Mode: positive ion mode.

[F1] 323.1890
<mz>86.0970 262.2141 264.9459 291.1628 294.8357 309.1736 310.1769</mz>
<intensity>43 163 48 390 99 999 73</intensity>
Ranked ion formulas (unconfirmed): C15H31O5S+ 0.44. Losses from the precursor: CH4O to 291.1628. RT 22.5 min.

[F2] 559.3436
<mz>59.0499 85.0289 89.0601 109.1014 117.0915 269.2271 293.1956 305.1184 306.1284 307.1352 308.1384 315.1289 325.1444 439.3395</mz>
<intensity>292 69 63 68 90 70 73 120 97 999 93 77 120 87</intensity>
Low-mass fragments fit 117.0915 C6H13O2+, 85.0289 C4H5O2+, 59.0499 C3H7O+. RT 22.5 min.

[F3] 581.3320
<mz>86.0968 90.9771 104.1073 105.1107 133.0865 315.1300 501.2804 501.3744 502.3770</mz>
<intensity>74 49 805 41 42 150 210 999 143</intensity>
Low-mass fragments fit 104.1073 C5H14NO+, 86.0968 C5H12N+. RT 22.6 min.

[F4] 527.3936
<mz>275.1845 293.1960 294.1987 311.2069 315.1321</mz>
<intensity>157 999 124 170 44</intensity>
Ion formula probably C30H55O7+. (p = 0.51). RT 22.6 min.

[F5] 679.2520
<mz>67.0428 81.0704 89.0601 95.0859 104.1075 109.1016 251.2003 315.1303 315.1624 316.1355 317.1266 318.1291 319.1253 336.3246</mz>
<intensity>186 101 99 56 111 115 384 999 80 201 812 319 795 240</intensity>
Low-mass fragments fit 109.1016 C8H13+, 104.1075 C5H14NO+, 81.0704 C6H9+. RT 22.6 min.

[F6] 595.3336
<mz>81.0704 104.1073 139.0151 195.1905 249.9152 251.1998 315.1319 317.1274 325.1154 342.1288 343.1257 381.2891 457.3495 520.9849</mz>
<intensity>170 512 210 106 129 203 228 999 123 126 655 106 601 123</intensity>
Low-mass fragments fit 104.1073 C5H14NO+, 81.0704 C6H9+. RT 22.6 min.

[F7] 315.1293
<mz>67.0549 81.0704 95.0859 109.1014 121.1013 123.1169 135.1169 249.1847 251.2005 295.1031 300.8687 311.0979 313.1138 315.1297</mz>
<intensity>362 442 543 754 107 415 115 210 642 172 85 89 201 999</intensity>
Low-mass fragments fit 109.1014 C8H13+, 95.0859 C7H11+, 81.0704 C6H9+. RT 22.7 min.

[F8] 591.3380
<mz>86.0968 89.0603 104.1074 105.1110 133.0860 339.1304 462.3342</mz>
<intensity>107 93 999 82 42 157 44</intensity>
Low-mass fragments fit 104.1074 C5H14NO+, 89.0603 C4H9O2+, 86.0968 C5H12N+. RT 22.7 min.

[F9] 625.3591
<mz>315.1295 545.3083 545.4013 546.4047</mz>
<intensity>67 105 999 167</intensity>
Ion formula probably C28H58NaO11S+. RT 22.7 min.

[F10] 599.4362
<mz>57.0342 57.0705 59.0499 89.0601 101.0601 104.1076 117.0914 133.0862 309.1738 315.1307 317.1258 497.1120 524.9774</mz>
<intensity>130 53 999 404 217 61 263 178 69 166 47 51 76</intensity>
Tentatively CC(O)COC(C)COC(C)COC(C)COC(C)COCC(C)OCC(C)OCC(C)OCC(C)OCC(C)O or a related isomer (C30H62O11, [M+H]+). Class: Organooxygen compounds. (p = 0.52). RT 22.7 min.
Structure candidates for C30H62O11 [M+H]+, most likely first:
0.30 PPG (10), CC(O)COC(C)COC(C)COC(C)COC(C)COC(C)COC(C)COC(C)COC(C)COC(C)CO
0.13 CC(O)COC(C)COC(C)COC(C)COC(C)COCC(C)OCC(C)OCC(C)OCC(C)OCC(C)O
0.57 not listed

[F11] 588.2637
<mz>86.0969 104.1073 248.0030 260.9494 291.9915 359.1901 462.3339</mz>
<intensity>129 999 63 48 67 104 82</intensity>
Low-mass fragments fit 104.1073 C5H14NO+, 86.0969 C5H12N+. RT 22.8 min.

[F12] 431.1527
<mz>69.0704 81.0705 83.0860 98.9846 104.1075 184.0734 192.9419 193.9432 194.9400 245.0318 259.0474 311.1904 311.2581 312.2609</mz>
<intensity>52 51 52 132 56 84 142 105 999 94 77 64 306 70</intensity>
Low-mass fragments fit 104.1075 C5H14NO+, 83.0860 C6H11+, 69.0704 C5H9+. RT 23.0 min.

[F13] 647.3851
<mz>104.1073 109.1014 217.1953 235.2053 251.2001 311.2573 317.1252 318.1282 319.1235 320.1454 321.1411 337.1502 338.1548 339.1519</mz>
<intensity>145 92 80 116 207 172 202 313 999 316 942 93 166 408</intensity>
Low-mass fragments fit 109.1014 C8H13+, 104.1073 C5H14NO+. RT 23.0 min.

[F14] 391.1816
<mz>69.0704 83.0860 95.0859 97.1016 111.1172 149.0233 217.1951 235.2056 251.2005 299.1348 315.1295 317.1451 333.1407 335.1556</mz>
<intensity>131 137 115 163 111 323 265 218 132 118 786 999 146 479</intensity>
Low-mass fragments fit 97.1016 C7H13+, 83.0860 C6H11+, 69.0704 C5H9+. RT 23.0 min.

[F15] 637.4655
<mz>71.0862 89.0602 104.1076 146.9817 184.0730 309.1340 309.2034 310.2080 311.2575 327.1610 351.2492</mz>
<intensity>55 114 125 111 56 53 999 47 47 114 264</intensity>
Low-mass fragments fit 104.1076 C5H14NO+, 89.0602 C4H9O2+, 71.0862 C5H11+. RT 23.1 min.

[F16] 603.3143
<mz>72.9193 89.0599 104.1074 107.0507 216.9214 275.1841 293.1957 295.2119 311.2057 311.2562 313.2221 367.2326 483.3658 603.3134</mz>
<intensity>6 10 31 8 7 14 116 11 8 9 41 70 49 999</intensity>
Low-mass fragments fit 104.1074 C5H14NO+, 89.0599 C4H9O2+. RT 23.1 min.

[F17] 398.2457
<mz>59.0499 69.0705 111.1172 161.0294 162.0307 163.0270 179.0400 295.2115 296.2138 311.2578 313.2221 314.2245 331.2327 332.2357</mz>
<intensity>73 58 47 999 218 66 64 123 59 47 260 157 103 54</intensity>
Low-mass fragments fit 69.0705 C5H9+, 59.0499 C3H7O+. RT 23.1 min.

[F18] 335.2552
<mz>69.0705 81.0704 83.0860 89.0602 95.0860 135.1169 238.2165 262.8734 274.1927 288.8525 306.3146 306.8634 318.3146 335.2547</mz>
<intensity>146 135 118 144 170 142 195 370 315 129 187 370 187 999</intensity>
Low-mass fragments fit 95.0860 C7H11+, 89.0602 C4H9O2+, 69.0705 C5H9+. RT 23.2 min.

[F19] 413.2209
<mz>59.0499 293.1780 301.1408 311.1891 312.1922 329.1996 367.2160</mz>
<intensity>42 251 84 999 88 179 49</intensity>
Ranked ion formulas (unconfirmed): C19H33N4O4S+ 0.10. RT 23.3 min.

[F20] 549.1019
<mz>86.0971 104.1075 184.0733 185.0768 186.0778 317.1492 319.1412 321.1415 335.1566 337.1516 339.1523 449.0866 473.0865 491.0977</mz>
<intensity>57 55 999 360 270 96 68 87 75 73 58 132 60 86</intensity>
Low-mass fragments fit 104.1075 C5H14NO+, 86.0971 C5H12N+. RT 23.3 min.

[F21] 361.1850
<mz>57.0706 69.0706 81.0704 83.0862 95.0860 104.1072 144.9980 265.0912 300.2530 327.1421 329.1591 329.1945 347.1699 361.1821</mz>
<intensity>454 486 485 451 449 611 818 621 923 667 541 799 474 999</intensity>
Losses from the precursor: CH4O to 329.1591. Low-mass fragments fit 104.1072 C5H14NO+, 81.0704 C6H9+, 69.0706 C5H9+. RT 23.6 min.

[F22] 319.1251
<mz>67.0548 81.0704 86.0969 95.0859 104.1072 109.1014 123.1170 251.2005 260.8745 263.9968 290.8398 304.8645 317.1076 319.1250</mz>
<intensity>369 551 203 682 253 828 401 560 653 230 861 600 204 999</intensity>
Low-mass fragments fit 109.1014 C8H13+, 95.0859 C7H11+, 81.0704 C6H9+. RT 23.7 min.

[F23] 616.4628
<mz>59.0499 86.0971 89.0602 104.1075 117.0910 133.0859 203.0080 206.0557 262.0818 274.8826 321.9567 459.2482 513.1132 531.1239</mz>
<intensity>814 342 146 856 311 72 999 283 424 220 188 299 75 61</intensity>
Ion formula probably C30H66NO11+. This ion alone may not settle the call. (p = 0.79). RT 23.7 min.

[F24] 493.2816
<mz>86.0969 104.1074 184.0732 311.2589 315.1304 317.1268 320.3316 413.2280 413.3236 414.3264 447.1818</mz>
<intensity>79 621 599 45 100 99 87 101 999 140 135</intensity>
Low-mass fragments fit 104.1074 C5H14NO+, 86.0969 C5H12N+. RT 23.7 min.

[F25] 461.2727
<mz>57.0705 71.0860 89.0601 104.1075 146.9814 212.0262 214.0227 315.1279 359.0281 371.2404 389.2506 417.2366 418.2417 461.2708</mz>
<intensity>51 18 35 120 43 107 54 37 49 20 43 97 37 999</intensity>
Low-mass fragments fit 104.1075 C5H14NO+, 89.0601 C4H9O2+, 57.0705 C4H9+. RT 23.8 min.

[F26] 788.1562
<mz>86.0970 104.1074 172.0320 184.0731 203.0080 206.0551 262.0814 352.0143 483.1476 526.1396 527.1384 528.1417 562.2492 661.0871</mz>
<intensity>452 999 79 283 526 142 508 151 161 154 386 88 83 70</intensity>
Low-mass fragments fit 104.1074 C5H14NO+, 86.0970 C5H12N+. RT 23.9 min.

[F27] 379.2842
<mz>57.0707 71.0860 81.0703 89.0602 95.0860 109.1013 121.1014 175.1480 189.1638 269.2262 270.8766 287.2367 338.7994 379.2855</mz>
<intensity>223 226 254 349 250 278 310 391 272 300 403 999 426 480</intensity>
Ion formula C23H39O4+; adduct and structure open. Class: Glycerolipids. (p = 1.00). RT 23.9 min.

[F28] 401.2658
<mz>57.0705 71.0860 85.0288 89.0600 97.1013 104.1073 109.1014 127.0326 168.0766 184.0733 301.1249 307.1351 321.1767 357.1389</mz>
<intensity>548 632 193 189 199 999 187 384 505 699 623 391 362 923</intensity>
Low-mass fragments fit 104.1073 C5H14NO+, 71.0860 C5H11+, 57.0705 C4H9+. RT 24.0 min.

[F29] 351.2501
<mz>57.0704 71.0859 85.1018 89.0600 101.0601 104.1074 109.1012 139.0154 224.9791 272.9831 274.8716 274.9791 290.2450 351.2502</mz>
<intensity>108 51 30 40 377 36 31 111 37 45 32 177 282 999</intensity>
Low-mass fragments fit 101.0601 C5H9O2+, 71.0859 C5H11+, 57.0704 C4H9+. RT 24.0 min.

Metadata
Sample origin: Bathymodiolus puteoserpentis
Acquired on: Q Exactive
Preparation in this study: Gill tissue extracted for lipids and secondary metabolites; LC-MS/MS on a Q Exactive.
Sample: material: gill tissue
Dataset: Bathymodiolus comp
